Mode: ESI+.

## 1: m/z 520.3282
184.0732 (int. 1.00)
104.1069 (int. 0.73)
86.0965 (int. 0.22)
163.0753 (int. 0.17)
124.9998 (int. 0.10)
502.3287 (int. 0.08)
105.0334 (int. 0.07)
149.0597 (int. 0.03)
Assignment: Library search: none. Tentative formulas, best first: C29H46NO7+, score 0.26. Fragments with one fitting formula: 104.1069 C5H14NO+, 86.0965 C5H12N+. Observed at 336 s.

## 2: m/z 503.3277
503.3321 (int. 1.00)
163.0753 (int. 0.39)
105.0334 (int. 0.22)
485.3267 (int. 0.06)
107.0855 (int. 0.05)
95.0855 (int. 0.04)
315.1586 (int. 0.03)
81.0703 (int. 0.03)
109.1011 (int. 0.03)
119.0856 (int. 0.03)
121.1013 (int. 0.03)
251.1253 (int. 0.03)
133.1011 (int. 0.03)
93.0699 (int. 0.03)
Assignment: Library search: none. Formula: undetermined. Fragments with one fitting formula: 119.0856 C9H11+, 109.1011 C8H13+, 107.0855 C8H11+, 95.0855 C7H11+, 81.0703 C6H9+. Observed at 336 s.

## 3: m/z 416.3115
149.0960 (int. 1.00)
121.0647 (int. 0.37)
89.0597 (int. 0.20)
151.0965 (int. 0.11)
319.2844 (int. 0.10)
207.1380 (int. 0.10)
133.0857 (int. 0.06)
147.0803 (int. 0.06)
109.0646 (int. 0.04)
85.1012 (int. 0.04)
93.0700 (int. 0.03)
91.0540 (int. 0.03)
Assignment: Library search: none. Tentative formulas, best first: C21H42N3O5+, score 0.45. Fragments with one fitting formula: 149.0960 C10H13O+, 133.0857 C6H13O3+, 121.0647 C8H9O+, 89.0597 C4H9O2+. Observed at 342 s.

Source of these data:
Study organism: Homo sapiens
Instrument: Q Exactive
Run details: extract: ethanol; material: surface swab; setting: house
Project: Homechem LCMS data
